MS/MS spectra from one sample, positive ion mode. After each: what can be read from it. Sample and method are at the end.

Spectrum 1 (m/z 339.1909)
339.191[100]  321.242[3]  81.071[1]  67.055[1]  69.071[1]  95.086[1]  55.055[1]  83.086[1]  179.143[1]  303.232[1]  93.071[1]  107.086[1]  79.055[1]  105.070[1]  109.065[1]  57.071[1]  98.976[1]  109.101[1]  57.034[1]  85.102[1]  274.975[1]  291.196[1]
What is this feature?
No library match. No formula scored well. Small ions: 109.101 C8H13+, 109.065 C7H9O+, 107.086 C8H11+, 105.070 C8H9+, 95.086 C7H11+, 83.086 C6H11+, 79.055 C6H7+. Energy setting: 27.5.

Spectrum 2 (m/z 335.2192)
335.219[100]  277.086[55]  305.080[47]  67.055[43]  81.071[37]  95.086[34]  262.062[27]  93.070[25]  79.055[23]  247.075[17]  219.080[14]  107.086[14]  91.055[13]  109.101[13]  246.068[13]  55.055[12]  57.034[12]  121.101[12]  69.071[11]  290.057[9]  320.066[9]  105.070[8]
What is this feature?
Ion C18H32NaO4+, likely [M+Na]+ of C18H32O4; structure open. Confidence 0.71. Energy setting: 27.5.
Peak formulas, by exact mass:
- m/z 55.055 C4H7+
- m/z 57.034 C3H5O+
- m/z 67.055 C5H7+
- m/z 69.071 C5H9+
- m/z 79.055 C6H7+
- m/z 81.071 C6H9+
- m/z 91.055 C7H7+
- m/z 93.070 C7H9+
- m/z 95.086 C7H11+
- m/z 105.070 C8H9+
- m/z 107.086 C8H11+
- m/z 109.101 C8H13+
- m/z 121.101 C9H13+
- m/z 335.219 precursor

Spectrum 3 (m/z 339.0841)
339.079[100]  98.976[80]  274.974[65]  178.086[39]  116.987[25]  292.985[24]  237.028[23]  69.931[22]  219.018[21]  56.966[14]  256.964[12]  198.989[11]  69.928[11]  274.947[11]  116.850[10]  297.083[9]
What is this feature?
Reads as calcium adduct ion (CaC11H20N2O6Na+). Confidence 0.52. Energy setting: 27.5.

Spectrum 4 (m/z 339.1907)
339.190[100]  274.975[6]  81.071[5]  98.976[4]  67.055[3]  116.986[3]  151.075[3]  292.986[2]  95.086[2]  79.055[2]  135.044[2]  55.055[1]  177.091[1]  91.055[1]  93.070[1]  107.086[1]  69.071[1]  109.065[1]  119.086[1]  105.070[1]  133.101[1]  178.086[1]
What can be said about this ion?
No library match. No formula scored well. Small ions: 133.101 C10H13+, 119.086 C9H11+, 109.065 C7H9O+, 107.086 C8H11+, 105.070 C8H9+, 95.086 C7H11+, 93.070 C7H9+, 91.055 C7H7+. Often a marker: 91.055 (benzyl or tropylium); isomers are possible. Energy setting: 27.5.

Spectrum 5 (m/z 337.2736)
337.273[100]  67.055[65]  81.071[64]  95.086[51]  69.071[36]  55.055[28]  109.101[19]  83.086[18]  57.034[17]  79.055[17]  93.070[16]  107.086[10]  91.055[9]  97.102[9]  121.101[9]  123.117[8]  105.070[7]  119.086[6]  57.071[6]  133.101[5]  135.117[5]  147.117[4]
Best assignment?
Probably MG 18:2, C21H38O4, as [M+H-H2O]+. Confidence 0.70. Energy setting: 27.5.
Peak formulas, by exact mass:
- m/z 55.055 C4H7+
- m/z 57.034 C3H5O+
- m/z 57.071 C4H9+
- m/z 67.055 C5H7+
- m/z 69.071 C5H9+
- m/z 79.055 C6H7+
- m/z 81.071 C6H9+
- m/z 83.086 C6H11+
- m/z 91.055 C7H7+
- m/z 93.070 C7H9+
- m/z 95.086 C7H11+
- m/z 97.102 C7H13+
- m/z 105.070 C8H9+
- m/z 107.086 C8H11+
- m/z 109.101 C8H13+
- m/z 119.086 C9H11+
- m/z 121.101 C9H13+
- m/z 123.117 C9H15+
- m/z 133.101 C10H13+
- m/z 135.117 C10H15+
- m/z 147.117 C11H15+
- m/z 337.273 precursor

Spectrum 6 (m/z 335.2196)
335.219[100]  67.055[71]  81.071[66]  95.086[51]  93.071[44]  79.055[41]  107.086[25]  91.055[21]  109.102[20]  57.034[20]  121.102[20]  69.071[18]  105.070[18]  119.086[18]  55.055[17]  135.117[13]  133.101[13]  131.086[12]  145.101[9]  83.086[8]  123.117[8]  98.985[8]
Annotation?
Ion C18H32NaO4+, likely [M+Na]+ of C18H32O4; structure open. Confidence 0.76. Energy setting: 27.5.
Peak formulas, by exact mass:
- m/z 55.055 C4H7+
- m/z 57.034 C3H5O+
- m/z 67.055 C5H7+
- m/z 69.071 C5H9+
- m/z 79.055 C6H7+
- m/z 81.071 C6H9+
- m/z 83.086 C6H11+
- m/z 91.055 C7H7+
- m/z 93.071 C7H9+
- m/z 95.086 C7H11+
- m/z 105.070 C8H9+
- m/z 107.086 C8H11+
- m/z 109.102 C8H13+
- m/z 119.086 C9H11+
- m/z 121.102 C9H13+
- m/z 123.117 C9H15+
- m/z 131.086 C10H11+
- m/z 133.101 C10H13+
- m/z 135.117 C10H15+
- m/z 145.101 C11H13+
- m/z 335.219 precursor

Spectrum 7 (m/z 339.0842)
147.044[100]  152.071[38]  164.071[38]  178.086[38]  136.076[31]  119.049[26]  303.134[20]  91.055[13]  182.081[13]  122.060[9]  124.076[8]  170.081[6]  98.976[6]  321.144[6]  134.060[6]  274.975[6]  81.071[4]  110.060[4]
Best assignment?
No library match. No formula scored well. Small ions: 170.081 C8H12NO3+, 152.071 C8H10NO2+, 136.076 C8H10NO+, 124.076 C7H10NO+, 122.060 C7H8NO+, 91.055 C7H7+. Often a marker: 136.076 (tyrosine immonium); isomers are possible. Energy setting: 27.5.

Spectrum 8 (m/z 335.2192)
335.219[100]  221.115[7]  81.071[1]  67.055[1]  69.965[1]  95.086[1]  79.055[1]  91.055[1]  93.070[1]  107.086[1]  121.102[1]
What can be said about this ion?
Tentative composition C18H32NaO4+. Confidence 0.84. Energy setting: 27.5.
Peak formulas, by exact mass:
- m/z 67.055 C5H7+
- m/z 79.055 C6H7+
- m/z 81.071 C6H9+
- m/z 91.055 C7H7+
- m/z 93.070 C7H9+
- m/z 95.086 C7H11+
- m/z 107.086 C8H11+
- m/z 121.102 C9H13+
- m/z 221.115 C11H18NaO3+
- m/z 335.219 precursor

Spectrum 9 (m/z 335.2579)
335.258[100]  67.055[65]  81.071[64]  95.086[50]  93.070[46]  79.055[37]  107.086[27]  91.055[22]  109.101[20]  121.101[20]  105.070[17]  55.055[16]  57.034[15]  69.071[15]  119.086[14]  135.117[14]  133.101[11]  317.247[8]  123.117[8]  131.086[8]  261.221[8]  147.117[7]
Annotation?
Tentatively the lipid MG 18:3 (C21H36O4, [M+H-H2O]+). Confidence 0.60. Energy setting: 27.5.
Peak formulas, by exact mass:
- m/z 55.055 C4H7+
- m/z 57.034 C3H5O+
- m/z 67.055 C5H7+
- m/z 69.071 C5H9+
- m/z 79.055 C6H7+
- m/z 81.071 C6H9+
- m/z 91.055 C7H7+
- m/z 93.070 C7H9+
- m/z 95.086 C7H11+
- m/z 105.070 C8H9+
- m/z 107.086 C8H11+
- m/z 109.101 C8H13+
- m/z 119.086 C9H11+
- m/z 121.101 C9H13+
- m/z 123.117 C9H15+
- m/z 131.086 C10H11+
- m/z 133.101 C10H13+
- m/z 135.117 C10H15+
- m/z 147.117 C11H15+
- m/z 261.221 C18H29O+
- m/z 317.247 C21H33O2+
- m/z 335.258 precursor

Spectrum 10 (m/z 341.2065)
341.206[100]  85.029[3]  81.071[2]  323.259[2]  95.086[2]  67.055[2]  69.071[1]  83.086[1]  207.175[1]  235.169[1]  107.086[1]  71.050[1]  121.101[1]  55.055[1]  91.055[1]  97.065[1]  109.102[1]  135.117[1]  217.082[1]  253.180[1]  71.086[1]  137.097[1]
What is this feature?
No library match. No formula scored well. Small ions: 135.117 C10H15+, 121.101 C9H13+, 109.102 C8H13+, 107.086 C8H11+, 95.086 C7H11+. Energy setting: 27.5.

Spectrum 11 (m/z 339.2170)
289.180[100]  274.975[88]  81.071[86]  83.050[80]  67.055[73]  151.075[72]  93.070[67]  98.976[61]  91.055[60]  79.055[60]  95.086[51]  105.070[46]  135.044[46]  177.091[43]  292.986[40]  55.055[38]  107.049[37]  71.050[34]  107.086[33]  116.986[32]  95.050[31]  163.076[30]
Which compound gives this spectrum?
Ion C19H31O5+, likely [M+H]+ of C19H30O5; structure open. Confidence 0.83. Energy setting: 27.5.
Peak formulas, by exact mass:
- m/z 55.055 C4H7+
- m/z 67.055 C5H7+
- m/z 71.050 C4H7O+
- m/z 79.055 C6H7+
- m/z 81.071 C6H9+
- m/z 83.050 C5H7O+
- m/z 91.055 C7H7+
- m/z 93.070 C7H9+
- m/z 95.050 C6H7O+
- m/z 95.086 C7H11+
- m/z 105.070 C8H9+
- m/z 107.049 C7H7O+
- m/z 107.086 C8H11+
- m/z 135.044 C8H7O2+
- m/z 151.075 C9H11O2+
- m/z 163.076 C10H11O2+
- m/z 177.091 C11H13O2+
- m/z 289.180 C18H25O3+

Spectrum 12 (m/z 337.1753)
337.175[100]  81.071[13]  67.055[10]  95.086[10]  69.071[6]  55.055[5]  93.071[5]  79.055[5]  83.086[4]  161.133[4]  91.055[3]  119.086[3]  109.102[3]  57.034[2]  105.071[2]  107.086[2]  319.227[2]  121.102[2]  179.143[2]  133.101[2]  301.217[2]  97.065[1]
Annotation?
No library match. No formula scored well. Small ions: 161.133 C12H17+, 133.101 C10H13+, 121.102 C9H13+, 119.086 C9H11+, 109.102 C8H13+, 107.086 C8H11+, 105.071 C8H9+, 97.065 C6H9O+, 95.086 C7H11+. Energy setting: 27.5.

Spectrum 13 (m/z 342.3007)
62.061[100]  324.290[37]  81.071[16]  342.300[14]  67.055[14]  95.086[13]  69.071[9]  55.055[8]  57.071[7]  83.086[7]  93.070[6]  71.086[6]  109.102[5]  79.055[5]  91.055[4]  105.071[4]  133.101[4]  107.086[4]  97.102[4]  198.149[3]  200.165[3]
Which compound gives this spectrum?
Ion C20H40NO3+, likely [M+H]+ of C20H39NO3; structure open. Confidence 0.93. Energy setting: 27.5.
Peak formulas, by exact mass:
- m/z 55.055 C4H7+
- m/z 57.071 C4H9+
- m/z 62.061 C2H8NO+
- m/z 67.055 C5H7+
- m/z 69.071 C5H9+
- m/z 71.086 C5H11+
- m/z 79.055 C6H7+
- m/z 81.071 C6H9+
- m/z 83.086 C6H11+
- m/z 91.055 C7H7+
- m/z 93.070 C7H9+
- m/z 95.086 C7H11+
- m/z 109.102 C8H13+
- m/z 324.290 C20H38NO2+
- m/z 342.300 precursor

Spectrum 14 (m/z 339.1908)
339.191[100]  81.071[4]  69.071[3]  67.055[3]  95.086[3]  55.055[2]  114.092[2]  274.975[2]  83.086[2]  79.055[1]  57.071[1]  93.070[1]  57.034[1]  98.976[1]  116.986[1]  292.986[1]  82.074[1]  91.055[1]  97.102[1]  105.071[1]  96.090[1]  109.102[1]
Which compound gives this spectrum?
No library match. No formula scored well. Small ions: 114.092 C6H12NO+, 97.102 C7H13+, 95.086 C7H11+, 93.070 C7H9+, 91.055 C7H7+, 79.055 C6H7+. Often a marker: 91.055 (benzyl or tropylium); isomers are possible. Energy setting: 27.5.

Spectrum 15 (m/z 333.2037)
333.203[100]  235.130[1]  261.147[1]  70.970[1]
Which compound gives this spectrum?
Tentative composition C18H30NaO4+. Confidence 0.89. Energy setting: 27.5.
Peak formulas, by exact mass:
- m/z 235.130 C12H20NaO3+
- m/z 261.147 C14H22NaO3+
- m/z 333.203 precursor

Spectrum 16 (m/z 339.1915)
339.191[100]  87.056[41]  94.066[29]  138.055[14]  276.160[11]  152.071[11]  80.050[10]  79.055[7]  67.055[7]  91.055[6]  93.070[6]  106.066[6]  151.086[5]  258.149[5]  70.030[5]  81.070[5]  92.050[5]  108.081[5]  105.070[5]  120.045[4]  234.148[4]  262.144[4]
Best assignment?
Tentative composition C17H27N2O5+. Confidence 0.61. Energy setting: 27.5.
Peak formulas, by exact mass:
- m/z 67.055 C5H7+
- m/z 70.030 C3H4NO+
- m/z 79.055 C6H7+
- m/z 80.050 C5H6N+
- m/z 81.070 C6H9+
- m/z 87.056 C3H7N2O+
- m/z 91.055 C7H7+
- m/z 92.050 C6H6N+
- m/z 93.070 C7H9+
- m/z 94.066 C6H8N+
- m/z 105.070 C8H9+
- m/z 106.066 C7H8N+
- m/z 108.081 C7H10N+
- m/z 120.045 C7H6NO+
- m/z 138.055 C7H8NO2+
- m/z 151.086 C8H11N2O+
- m/z 152.071 C8H10NO2+
- m/z 234.148 C14H20NO2+
- m/z 258.149 C16H20NO2+
- m/z 262.144 C15H20NO3+
- m/z 276.160 C16H22NO3+
- m/z 339.191 precursor

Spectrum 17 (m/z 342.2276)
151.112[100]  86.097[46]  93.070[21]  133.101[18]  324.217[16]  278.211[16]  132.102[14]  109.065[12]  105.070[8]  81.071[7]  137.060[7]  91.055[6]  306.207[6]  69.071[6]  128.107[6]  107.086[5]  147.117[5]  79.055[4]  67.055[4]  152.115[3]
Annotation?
[M+H]+ of C18H31NO5; a weak lead is CCC(C)C(NC(=O)CC1CCC(=O)C1CCCCCO)C(=O)O or something close to it. Confidence 0.50. Energy setting: 27.5.
Structure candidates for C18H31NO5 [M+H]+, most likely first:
- CCC(C)C(NC(=O)CC1CCC(=O)C1CCCCCO)C(=O)O: 0.36
- something else: 0.64
Peak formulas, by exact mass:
- m/z 69.071 C5H9+
- m/z 79.055 C6H7+
- m/z 81.071 C6H9+
- m/z 86.097 C5H12N+
- m/z 91.055 C7H7+
- m/z 93.070 C7H9+
- m/z 105.070 C8H9+
- m/z 107.086 C8H11+
- m/z 109.065 C7H9O+
- m/z 128.107 C7H14NO+
- m/z 132.102 C6H14NO2+
- m/z 133.101 C10H13+
- m/z 137.060 C8H9O2+
- m/z 147.117 C11H15+
- m/z 151.112 C10H15O+
- m/z 278.211 C17H28NO2+
- m/z 306.207 C18H28NO3+
- m/z 324.217 C18H30NO4+

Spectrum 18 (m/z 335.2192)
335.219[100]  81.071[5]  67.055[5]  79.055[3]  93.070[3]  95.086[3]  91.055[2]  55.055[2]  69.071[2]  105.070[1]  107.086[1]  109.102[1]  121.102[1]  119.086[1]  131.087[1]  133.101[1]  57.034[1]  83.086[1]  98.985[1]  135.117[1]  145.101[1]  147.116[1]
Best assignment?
Ion C18H32NaO4+, likely [M+Na]+ of C18H32O4; structure open. Confidence 0.76. Energy setting: 27.5.
Peak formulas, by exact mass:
- m/z 55.055 C4H7+
- m/z 57.034 C3H5O+
- m/z 67.055 C5H7+
- m/z 69.071 C5H9+
- m/z 79.055 C6H7+
- m/z 81.071 C6H9+
- m/z 83.086 C6H11+
- m/z 91.055 C7H7+
- m/z 93.070 C7H9+
- m/z 95.086 C7H11+
- m/z 105.070 C8H9+
- m/z 107.086 C8H11+
- m/z 109.102 C8H13+
- m/z 119.086 C9H11+
- m/z 121.102 C9H13+
- m/z 131.087 C10H11+
- m/z 133.101 C10H13+
- m/z 135.117 C10H15+
- m/z 145.101 C11H13+
- m/z 335.219 precursor

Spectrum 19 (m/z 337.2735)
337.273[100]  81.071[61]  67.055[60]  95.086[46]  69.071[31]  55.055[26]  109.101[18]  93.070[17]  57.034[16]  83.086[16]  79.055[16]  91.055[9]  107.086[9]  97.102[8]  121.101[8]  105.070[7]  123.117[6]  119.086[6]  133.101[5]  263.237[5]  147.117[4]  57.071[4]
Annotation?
Probably MG 18:2, C21H38O4, as [M+H-H2O]+. Confidence 0.70. Energy setting: 27.5.
Peak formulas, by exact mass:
- m/z 55.055 C4H7+
- m/z 57.034 C3H5O+
- m/z 57.071 C4H9+
- m/z 67.055 C5H7+
- m/z 69.071 C5H9+
- m/z 79.055 C6H7+
- m/z 81.071 C6H9+
- m/z 83.086 C6H11+
- m/z 91.055 C7H7+
- m/z 93.070 C7H9+
- m/z 95.086 C7H11+
- m/z 97.102 C7H13+
- m/z 105.070 C8H9+
- m/z 107.086 C8H11+
- m/z 109.101 C8H13+
- m/z 119.086 C9H11+
- m/z 121.101 C9H13+
- m/z 123.117 C9H15+
- m/z 133.101 C10H13+
- m/z 147.117 C11H15+
- m/z 263.237 C18H31O+
- m/z 337.273 precursor

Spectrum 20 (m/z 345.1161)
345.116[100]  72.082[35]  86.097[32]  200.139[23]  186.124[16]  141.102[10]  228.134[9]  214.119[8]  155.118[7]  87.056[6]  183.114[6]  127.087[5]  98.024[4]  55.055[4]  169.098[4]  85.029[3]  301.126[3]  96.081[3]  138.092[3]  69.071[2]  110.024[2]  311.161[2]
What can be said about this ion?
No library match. No formula scored well. Small ions: 169.098 C8H13N2O2+, 155.118 C8H15N2O+, 141.102 C7H13N2O+, 138.092 C8H12NO+, 127.087 C6H11N2O+, 110.024 C5H4NO2+, 98.024 C4H4NO2+, 96.081 C6H10N+. Energy setting: 27.5.

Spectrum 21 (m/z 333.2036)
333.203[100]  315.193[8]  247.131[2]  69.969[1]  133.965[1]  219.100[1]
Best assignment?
Tentative composition C18H30NaO4+. Confidence 0.89. Energy setting: 27.5.
Peak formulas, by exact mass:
- m/z 219.100 C11H16NaO3+
- m/z 247.131 C13H20NaO3+
- m/z 315.193 C18H28NaO3+
- m/z 333.203 precursor

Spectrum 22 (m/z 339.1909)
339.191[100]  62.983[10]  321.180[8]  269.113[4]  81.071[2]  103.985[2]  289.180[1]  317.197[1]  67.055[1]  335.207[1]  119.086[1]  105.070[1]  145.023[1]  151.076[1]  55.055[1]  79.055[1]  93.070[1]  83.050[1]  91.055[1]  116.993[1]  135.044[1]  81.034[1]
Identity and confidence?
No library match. No formula scored well. Neutral losses: H2O to 321.180. Small ions: 151.076 C9H11O2+, 119.086 C9H11+, 105.070 C8H9+, 93.070 C7H9+, 83.050 C5H7O+. Energy setting: 27.5.

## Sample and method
Study organism: Rostellularia procumbens
Instrument: Q Exactive
Study: Reference metabolome of Rostellularia procumbens, several tissues, redundant spectra removed
